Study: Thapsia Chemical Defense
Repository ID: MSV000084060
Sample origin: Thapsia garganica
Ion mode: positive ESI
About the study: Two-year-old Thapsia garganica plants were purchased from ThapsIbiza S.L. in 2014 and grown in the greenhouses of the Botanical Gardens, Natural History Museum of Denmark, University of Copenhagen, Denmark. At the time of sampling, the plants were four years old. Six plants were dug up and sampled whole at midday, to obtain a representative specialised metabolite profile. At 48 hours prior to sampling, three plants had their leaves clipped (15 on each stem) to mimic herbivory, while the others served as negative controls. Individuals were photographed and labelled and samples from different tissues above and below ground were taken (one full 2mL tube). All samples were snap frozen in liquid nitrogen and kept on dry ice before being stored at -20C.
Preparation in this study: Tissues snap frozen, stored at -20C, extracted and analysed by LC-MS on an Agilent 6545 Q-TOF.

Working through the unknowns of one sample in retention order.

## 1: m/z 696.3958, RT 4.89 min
43.0175,15% [C2H3O+]
55.0538,20% [C4H7+]
83.0485,82% [C5H7O+]
85.1004,14% [C6H13+]
95.0837,13%
143.0850,85% [C11H11+]
147.0772,13%
155.1432,48% [C10H19O+]
161.0956,74% [C11H13O+]
171.0788,31%
189.0903,68% [C12H13O2+]
199.0741,20% [C13H11O2+]
213.0898,16% [C14H13O2+]
215.1070,28% [C14H15O2+]
217.0861,73% [C13H13O3+]
231.1018,79% [C14H15O3+]
233.0809,20% [C13H13O4+]
241.0862,24% [C15H13O3+]
251.0903,15% [C13H15O5+]
259.0956,72% [C15H15O4+]
260.0992,14%
277.1062,100% [C15H17O5+]
315.2341,13%
319.1525,19% [C18H23O5+]
347.1491,58% [C19H23O6+]
365.1581,24% [C19H25O7+]
405.2267,26% [C23H33O6+]
519.2940,40% [C29H43O8+]
What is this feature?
[M+NH4]+ of C36H54O12; a weak lead is CC=C(C)C(=O)OC1C(C)=C2C(C1OC(=O)CCCCCCC)C(C)(OC(=O)CCC)CC(OC(=O)CCC)C1(O)C2OC(=O)C1(C)O or something close to it. Likely class: Carboxylic acids and derivatives.
Candidates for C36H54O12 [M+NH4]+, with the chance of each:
- 13% CC=C(C)C(=O)OC1C(C)=C2C(C1OC(=O)CCCCCCC)C(C)(OC(=O)CCC)CC(OC(=O)CCC)C1(O)C2OC(=O)C1(C)O
- 4% CC=C(C)C(=O)OC1C(C)=C2C(C1OC(=O)CCCCCCCCC)C(C)(OC(C)=O)CC(OC(=O)CCC)C1(O)C2OC(=O)C1(C)O (in silico)
- 83% other

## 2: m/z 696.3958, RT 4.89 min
43.0170,29% [C2H3O+]
55.0536,18% [C4H7+]
57.0694,11% [C4H9+]
67.0533,11% [C5H7+]
71.0850,13% [C5H11+]
81.0698,14% [C6H9+]
83.0486,51% [C5H7O+]
95.0854,23% [C7H11+]
143.0849,58% [C11H11+]
147.0795,10% [C10H11O+]
160.0873,15% [C11H12O+•]
161.0948,44% [C11H13O+]
169.0647,17% [C12H9O+]
171.0802,19% [C12H11O+]
173.0953,14% [C12H13O+]
187.0744,10% [C12H11O2+]
189.0904,100% [C12H13O2+]
199.0758,29% [C13H11O2+]
203.1052,27% [C13H15O2+]
205.0849,29% [C12H13O3+]
213.0899,23% [C14H13O2+]
215.1054,10% [C14H15O2+]
217.0853,14% [C13H13O3+]
231.1008,67% [C14H15O3+]
241.0841,11% [C15H13O3+]
249.1112,15% [C14H17O4+]
251.0898,17% [C13H15O5+]
277.1055,34% [C15H17O5+]
Annotation?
[M+NH4]+ of C36H54O12; a weak lead is CC=C(C)C(=O)OC1C(C)=C2C(C1OC(=O)CCCCCCC)C(C)(OC(=O)CCC)CC(OC(=O)CCC)C1(O)C2OC(=O)C1(C)O or something close to it. Likely class: Carboxylic acids and derivatives.
Candidates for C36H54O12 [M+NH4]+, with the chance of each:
- 23% CC=C(C)C(=O)OC1C(C)=C2C(C1OC(=O)CCCCCCC)C(C)(OC(=O)CCC)CC(OC(=O)CCC)C1(O)C2OC(=O)C1(C)O
- 77% other

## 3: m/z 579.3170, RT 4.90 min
43.0172,100% [C2H3O+]
43.0534,25% [C3H7+]
57.0692,60% [C4H9+]
71.0850,52% [C5H11+]
81.0690,20% [C6H9+]
85.1003,27% [C6H13+]
95.0855,20% [C7H11+]
125.0586,17% [C7H9O2+]
128.0609,14% [C10H8+•]
143.0851,84% [C11H11+]
147.0805,25% [C10H11O+]
157.0647,13% [C11H9O+]
160.0878,78% [C11H12O+•]
161.0954,47% [C11H13O+]
171.0788,31%
172.0871,17% [C12H12O+•]
185.0950,22% [C13H13O+]
187.0740,16% [C12H11O2+]
188.0841,14% [C12H12O2+•]
189.0909,79% [C12H13O2+]
199.0737,20% [C13H11O2+]
203.1063,27% [C13H15O2+]
205.0860,47% [C12H13O3+]
213.0896,23% [C14H13O2+]
231.1009,65% [C14H15O3+]
249.1099,21%
251.0898,30% [C13H15O5+]
277.1053,18% [C15H17O5+]
Best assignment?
Best ion formula, uncertain: C31H47O10+.

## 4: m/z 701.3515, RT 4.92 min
155.1413,2%
171.0786,1% [C10H12NaO+]
189.0889,2% [C10H14NaO2+]
205.0867,2% [C12H13O3+]
213.0903,2% [C14H13O2+]
215.1055,1%
231.1010,2% [C14H15O3+]
237.0889,1%
277.1071,2% [C15H17O5+]
299.0897,1%
337.2121,2% [C21H30NaO2+]
341.1346,1% [C18H22NaO5+]
347.1461,2%
365.2094,3%
369.1293,5%
387.1391,4% [C19H24NaO7+]
388.1493,1%
409.2317,2% [C24H34NaO4+]
469.1833,8% [C24H30NaO8+]
470.1872,1%
497.2843,3% [C28H42NaO6+]
519.2902,1% [C27H44NaO8+]
541.2766,18%
542.2795,1%
553.2737,2% [C30H42NaO8+]
601.2950,4% [C31H46NaO10+]
641.3292,22% [C34H50NaO10+ (C2H4O2 lost)]
701.3513,100% [C36H54NaO12+ precursor]
Annotation?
Ion C36H54NaO12+, likely [M+Na]+ of C36H54O12; structure open.
Candidates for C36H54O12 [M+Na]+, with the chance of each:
- 11% CC=C(C)C(=O)OC1C(C)=C2C(C1OC(=O)CCCCCCCCC)C(C)(OC(C)=O)CC(OC(=O)CCC)C1(O)C2OC(=O)C1(C)O (in silico)
- 9% CC=C(C)C(=O)OC1C(C)=C2C(C1OC(=O)CCCCCCC)C(C)(OC(=O)CCC)CC(OC(=O)CCC)C1(O)C2OC(=O)C1(C)O
- 6% CC=C(C)C(=O)OC1C(C)=C2C(C1OC(=O)CCCCC(C)CC)C(C)(OC(C)=O)CC(OC(=O)C(C)CC)C1(O)C2OC(=O)C1(C)O
- 74% other

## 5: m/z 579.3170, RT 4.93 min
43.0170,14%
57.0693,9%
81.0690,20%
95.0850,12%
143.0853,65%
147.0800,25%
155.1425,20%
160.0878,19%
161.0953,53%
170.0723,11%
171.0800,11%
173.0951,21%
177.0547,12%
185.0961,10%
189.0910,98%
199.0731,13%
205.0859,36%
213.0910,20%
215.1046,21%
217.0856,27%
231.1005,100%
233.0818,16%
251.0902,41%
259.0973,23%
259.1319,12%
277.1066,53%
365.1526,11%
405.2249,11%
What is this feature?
Low-mass fragments fit 143.0853 C11H11+, 95.0850 C7H11+, 57.0693 C4H9+, 43.0170 C2H3O+. Ranked ion formulas (unconfirmed): C31H47O10+, score 0.45.

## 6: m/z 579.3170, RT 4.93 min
41.0378,16% [C3H5+]
43.0173,81% [C2H3O+]
43.0532,38% [C3H7+]
57.0691,49% [C4H9+]
67.0547,15% [C5H7+]
71.0481,14% [C4H7O+]
71.0848,41% [C5H11+]
81.0689,41% [C6H9+]
137.0935,16%
142.0771,20% [C11H10+•]
143.0846,98% [C11H11+]
147.0793,49% [C10H11O+]
160.0874,59% [C11H12O+•]
161.0955,100% [C11H13O+]
163.0748,37% [C10H11O2+]
169.0643,14% [C12H9O+]
171.0781,62%
177.0548,14% [C10H9O3+]
187.0733,14%
189.0903,67% [C12H13O2+]
204.1167,15%
205.0857,26% [C12H13O3+]
213.0888,19%
216.0785,19% [C13H12O3+•]
217.0862,18% [C13H13O3+]
231.1002,30% [C14H15O3+]
251.0926,29% [C13H15O5+]
277.1036,17%
Identity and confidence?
Best ion formula, uncertain: C31H47O10+.

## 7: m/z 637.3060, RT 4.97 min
57.0696,73% [C4H9+]
83.0478,24%
83.0836,4%
98.9828,3%
117.0908,3%
141.0671,5% [C4H14O3P+]
147.1158,21% [C11H15+]
163.0144,5% [C5H8O4P+]
189.1617,6%
227.0464,3%
239.0469,12% [C11H12O4P+]
244.1217,6%
257.0567,4%
306.0385,5%
337.0233,100%
393.0858,68% [C15H23O8P2+]
413.0549,4%
453.9586,3%
469.1180,25% [C21H27O8P2+]
470.1136,3%
514.2323,3%
525.1805,69% [C25H35O8P2+]
526.1770,5%
545.3597,3%
550.2566,12% [C29H44O6P2+•]
551.2591,5%
559.2346,3%
581.2410,38% [C29H43O8P2+ (C4H8 lost)]
Annotation?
Tentatively CC(C)(C)c1ccc(OP2(=O)OCC3(CO2)COP(=O)(Oc2ccc(C(C)(C)C)cc2C(C)(C)C)OC3)c(C(C)(C)C)c1 (C33H50O8P2, [M+H]+).
Candidates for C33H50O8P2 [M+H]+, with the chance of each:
- 63% CC(C)(C)c1ccc(OP2(=O)OCC3(CO2)COP(=O)(Oc2ccc(C(C)(C)C)cc2C(C)(C)C)OC3)c(C(C)(C)C)c1
- 37% other

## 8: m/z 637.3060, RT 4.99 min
337.0232,6%
525.1794,20%
525.3563,2%
547.3409,2%
581.2415,83% [C19H38N6NaO13+ (C4H8 lost)]
581.3583,2%
581.8754,3%
582.2461,7%
582.7295,3%
637.3047,100% [C23H46N6NaO13+ precursor]
Best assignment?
Best ion formula, uncertain: C23H46N6NaO13+. This scan alone may not settle the call.

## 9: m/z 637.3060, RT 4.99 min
57.0685,37%
83.0472,11%
105.0702,7% [C8H9+]
115.0531,7% [C9H7+]
147.1147,6%
157.0627,7% [C4H14O4P+]
185.1308,3%
215.1407,8%
229.1162,6%
239.0466,18% [C11H12O4P+]
260.9925,5%
283.1060,4%
295.1093,7%
307.0128,3%
331.1697,8% [C23H23O2+]
337.0224,100% [C11H15O8P2+]
351.1686,7% [C12H33O7P2+]
387.0785,3%
393.0849,74% [C15H23O8P2+]
413.6562,3%
469.1181,27% [C21H27O8P2+]
525.1785,48% [C25H35O8P2+]
525.3561,6% [C33H49O5+]
526.1777,7%
550.2603,5%
563.2258,4%
581.2421,56% [C29H43O8P2+ (C4H8 lost)]
582.2454,9%
Best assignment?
Tentatively CC(C)(C)c1ccc(OP2(=O)OCC3(CO2)COP(=O)(Oc2ccc(C(C)(C)C)cc2C(C)(C)C)OC3)c(C(C)(C)C)c1 (C33H50O8P2, [M+H]+).
Candidates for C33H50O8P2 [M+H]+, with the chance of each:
- 62% CC(C)(C)c1ccc(OP2(=O)OCC3(CO2)COP(=O)(Oc2ccc(C(C)(C)C)cc2C(C)(C)C)OC3)c(C(C)(C)C)c1
- 38% other

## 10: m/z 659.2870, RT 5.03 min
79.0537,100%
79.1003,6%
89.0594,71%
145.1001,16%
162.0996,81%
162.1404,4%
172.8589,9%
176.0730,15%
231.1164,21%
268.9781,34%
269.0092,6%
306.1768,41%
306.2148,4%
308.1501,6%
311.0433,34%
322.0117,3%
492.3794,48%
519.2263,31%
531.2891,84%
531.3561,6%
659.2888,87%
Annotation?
Low-mass fragments fit 89.0594 C4H9O2+, 79.0537 C6H7+. Possible markers: 89.0594 (polyethylene glycol unit).

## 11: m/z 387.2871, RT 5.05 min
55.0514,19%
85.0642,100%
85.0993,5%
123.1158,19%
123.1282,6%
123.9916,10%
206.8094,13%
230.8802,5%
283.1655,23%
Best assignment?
Ranked ion formulas (unconfirmed): C25H39O3+, score 0.14.

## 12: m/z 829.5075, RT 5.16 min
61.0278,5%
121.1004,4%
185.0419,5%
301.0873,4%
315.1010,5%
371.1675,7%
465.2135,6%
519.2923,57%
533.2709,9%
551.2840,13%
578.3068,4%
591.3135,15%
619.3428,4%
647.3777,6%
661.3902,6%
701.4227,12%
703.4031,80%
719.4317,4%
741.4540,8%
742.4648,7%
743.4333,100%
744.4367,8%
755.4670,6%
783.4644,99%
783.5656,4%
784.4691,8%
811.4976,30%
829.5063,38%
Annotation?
Neutral losses: H2O to 811.4976, C2H6O to 783.4644. Low-mass fragments fit 61.0278 C2H5O2+.

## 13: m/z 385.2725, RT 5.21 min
43.0537,43% [C3H7+]
55.0547,60% [C4H7+]
57.0699,4% [C4H9+]
67.0543,27% [C5H7+]
69.0702,66% [C5H9+]
69.1021,5%
72.9751,19%
78.0471,6%
80.9039,20%
81.0687,100% [C6H9+]
81.1048,9%
81.1112,6%
93.0684,82%
93.0897,8%
105.0696,99% [C8H9+]
105.1020,5%
105.1233,5%
117.1544,10%
119.0863,63% [C9H11+]
133.1043,61%
133.1400,11%
134.1034,37%
135.0790,37%
145.1013,62% [C11H13+]
148.1223,65%
151.1093,12%
161.1340,65%
161.1848,5%
What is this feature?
Best ion formula, uncertain: C25H37O3+.

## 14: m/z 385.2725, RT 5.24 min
43.0542,58% [C3H7+]
69.0334,73% [C4H5O+]
81.0682,85%
81.1112,2%
83.0445,25%
83.0837,4%
93.0684,22%
105.0704,39% [C8H9+]
105.0982,2%
119.0832,45%
119.1165,3%
131.0000,58%
145.1018,100% [C11H13+]
145.1651,9%
151.1119,36% [C10H15O+]
159.1144,59%
159.1511,6%
201.1641,35% [C15H21+]
202.1552,79%
202.1999,4%
202.2203,5%
365.2509,31%
What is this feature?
Best ion formula, uncertain: C25H37O3+.
Candidates, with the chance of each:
- 19% 6-epiophiobolin I, CC(C)=CC1CC(C)C2(CCC3(C)CC4C(C)=CC(=O)C4C(CO)=CCC32)O1 as [M+H]+
- 3% C=C(C)C(=O)OC1CC2C3CCC4CC(O)C(O)CC4(C)C3CCC2(C)C1C(C)O as [M+H-2H2O]+
- 78% other

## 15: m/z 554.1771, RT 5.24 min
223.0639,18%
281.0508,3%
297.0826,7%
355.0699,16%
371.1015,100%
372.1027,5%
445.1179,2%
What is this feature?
Likely siloxane background ion.

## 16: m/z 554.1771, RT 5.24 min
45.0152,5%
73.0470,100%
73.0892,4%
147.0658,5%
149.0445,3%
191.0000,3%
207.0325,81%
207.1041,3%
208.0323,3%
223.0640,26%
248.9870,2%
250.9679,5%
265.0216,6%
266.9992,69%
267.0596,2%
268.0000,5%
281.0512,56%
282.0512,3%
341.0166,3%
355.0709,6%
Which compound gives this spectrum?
Likely siloxane background ion.

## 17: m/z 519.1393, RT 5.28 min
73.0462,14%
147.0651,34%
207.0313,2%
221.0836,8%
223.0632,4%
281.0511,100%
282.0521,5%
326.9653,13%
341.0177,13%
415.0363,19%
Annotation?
Likely siloxane background ion.

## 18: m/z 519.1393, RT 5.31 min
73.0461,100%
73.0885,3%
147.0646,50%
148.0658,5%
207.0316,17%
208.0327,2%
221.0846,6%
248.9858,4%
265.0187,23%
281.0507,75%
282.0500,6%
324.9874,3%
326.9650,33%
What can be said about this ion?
Likely siloxane background ion.

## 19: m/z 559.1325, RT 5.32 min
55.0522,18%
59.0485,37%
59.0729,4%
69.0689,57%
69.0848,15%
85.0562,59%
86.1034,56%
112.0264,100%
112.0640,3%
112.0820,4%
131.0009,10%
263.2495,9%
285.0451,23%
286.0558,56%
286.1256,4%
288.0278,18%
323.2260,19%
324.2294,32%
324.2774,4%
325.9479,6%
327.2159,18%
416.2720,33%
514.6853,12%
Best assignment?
Low-mass fragments fit 69.0689 C5H9+, 59.0485 C3H7O+.
